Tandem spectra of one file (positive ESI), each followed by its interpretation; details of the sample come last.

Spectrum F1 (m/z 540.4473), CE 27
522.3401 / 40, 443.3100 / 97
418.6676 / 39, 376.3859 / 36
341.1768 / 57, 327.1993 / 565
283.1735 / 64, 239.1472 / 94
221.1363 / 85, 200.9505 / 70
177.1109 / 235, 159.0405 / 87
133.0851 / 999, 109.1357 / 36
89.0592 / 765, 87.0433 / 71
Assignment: [M+NH4]+ of C28H58O8; a weak lead is CCCCCCCCCCCCCCOCCOCCOCCOCCOCCOCCOCCO or something close to it. Class: Organooxygen compounds. (p = 0.59) The spectrum may be mixed. tR 6.5 min.
Candidates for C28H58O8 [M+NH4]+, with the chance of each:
- 0.59 CCCCCCCCCCCCCCOCCOCCOCCOCCOCCOCCOCCO
- 0.41 something else
Fragment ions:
- 87.0433 = C4H7O2+
- 239.1472 = C10H23O6+
- 283.1735 = C12H27O7+
- 327.1993 = C14H31O8+

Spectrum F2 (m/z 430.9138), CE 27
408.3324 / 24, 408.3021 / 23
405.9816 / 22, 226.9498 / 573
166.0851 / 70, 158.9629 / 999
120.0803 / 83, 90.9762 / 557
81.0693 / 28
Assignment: Reads as salt cluster ion (C6H6O12Na7+). (p = 0.84) The spectrum may be mixed. tR 6.5 min.

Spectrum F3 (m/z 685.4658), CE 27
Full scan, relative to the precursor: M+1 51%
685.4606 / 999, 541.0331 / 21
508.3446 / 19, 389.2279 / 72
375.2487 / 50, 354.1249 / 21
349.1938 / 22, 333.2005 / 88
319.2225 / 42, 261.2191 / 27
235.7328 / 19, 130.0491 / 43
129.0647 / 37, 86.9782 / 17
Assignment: Small ions: 130.0491 C5H8NO3+, 129.0647 C5H9N2O2+. tR 6.5 min.

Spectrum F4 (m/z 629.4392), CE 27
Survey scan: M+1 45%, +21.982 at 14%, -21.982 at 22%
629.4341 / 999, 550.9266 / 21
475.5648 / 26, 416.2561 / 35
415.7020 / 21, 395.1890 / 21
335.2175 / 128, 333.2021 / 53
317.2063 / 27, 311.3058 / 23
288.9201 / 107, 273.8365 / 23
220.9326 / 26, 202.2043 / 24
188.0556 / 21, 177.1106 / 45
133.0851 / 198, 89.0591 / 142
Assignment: C36H62NaO7+; most likely C36H62O7 as [M+Na]+. No structure assigned. A better scan would help confirm this. (p = 0.72). tR 6.4 min.
Fragment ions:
- 317.2063 = C18H30NaO3+
- 333.2021 = C18H30NaO4+
- 335.2175 = C18H32NaO4+
- 629.4341 = C36H62NaO7+ precursor

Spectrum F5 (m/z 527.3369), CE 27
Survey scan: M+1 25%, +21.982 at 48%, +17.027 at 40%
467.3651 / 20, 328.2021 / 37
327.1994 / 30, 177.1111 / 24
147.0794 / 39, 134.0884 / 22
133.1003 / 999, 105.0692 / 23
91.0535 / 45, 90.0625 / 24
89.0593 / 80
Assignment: C32H47O6+; most likely C32H46O6 as [M+H]+. No structure assigned. (p = 0.77). tR 6.4 min.
Fragment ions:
- 91.0535 = C7H7+
- 133.1003 = C10H13+

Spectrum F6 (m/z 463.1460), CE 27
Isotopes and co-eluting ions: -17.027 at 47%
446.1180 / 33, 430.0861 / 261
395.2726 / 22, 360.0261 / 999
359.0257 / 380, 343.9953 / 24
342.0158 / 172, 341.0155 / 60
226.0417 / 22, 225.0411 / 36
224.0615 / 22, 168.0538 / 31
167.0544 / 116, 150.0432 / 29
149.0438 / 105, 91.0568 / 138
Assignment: Likely siloxane background ion. (p = 0.95). tR 6.4 min.

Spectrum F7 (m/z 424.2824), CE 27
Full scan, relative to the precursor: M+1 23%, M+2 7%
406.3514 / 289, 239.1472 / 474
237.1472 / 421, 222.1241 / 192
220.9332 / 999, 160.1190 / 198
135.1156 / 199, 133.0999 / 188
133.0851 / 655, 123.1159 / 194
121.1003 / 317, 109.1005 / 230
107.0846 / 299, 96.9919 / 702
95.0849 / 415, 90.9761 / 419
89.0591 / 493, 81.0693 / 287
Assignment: Small ions: 135.1156 C10H15+, 133.0999 C10H13+, 133.0851 C6H13O3+, 123.1159 C9H15+, 121.1003 C9H13+, 109.1005 C8H13+, 107.0846 C8H11+, 95.0849 C7H11+, 89.0591 C4H9O2+, 81.0693 C6H9+. Commonly read as 133.0851 (polyethylene glycol unit), 89.0591 (polyethylene glycol unit), though other structures fit. tR 6.5 min.

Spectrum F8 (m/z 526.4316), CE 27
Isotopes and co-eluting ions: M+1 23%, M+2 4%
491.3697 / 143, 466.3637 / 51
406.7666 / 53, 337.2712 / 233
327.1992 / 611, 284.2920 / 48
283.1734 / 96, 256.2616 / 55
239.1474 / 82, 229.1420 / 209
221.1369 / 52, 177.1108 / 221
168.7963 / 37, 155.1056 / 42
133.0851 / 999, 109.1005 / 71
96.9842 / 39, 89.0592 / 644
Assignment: C27H60NO8+; most likely C27H56O8 as [M+NH4]+. No structure assigned. Class: Organooxygen compounds. (p = 0.72). tR 6.5 min.
Candidates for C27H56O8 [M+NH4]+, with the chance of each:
- 0.13 CCCCCCCCCCCCCOCCOCCOCCOCCOCCOCCOCCO
- 0.04 CCCCCCCCCCCC(C)OCCOCCOCCOCCOCCOCCOCCO (in silico)
- 0.83 something else
Fragment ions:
- 109.1005 = C8H13+
- 155.1056 = C9H15O2+
- 229.1420 = C12H21O4+
- 239.1474 = C10H23O6+
- 256.2616 = C16H34NO+
- 283.1734 = C12H27O7+
- 284.2920 = C18H38NO+
- 327.1992 = C14H31O8+

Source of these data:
Sample origin: Helicoverpa armigera
MS platform: Thermo Fusion Tribrid Orbitrap
Treatment: artificial diet (control)
Time: early response (0.5-6 h)
Method: positive mode
Material: whole larvae
Medium: artificial diet
This injection: sample source: Early
Project: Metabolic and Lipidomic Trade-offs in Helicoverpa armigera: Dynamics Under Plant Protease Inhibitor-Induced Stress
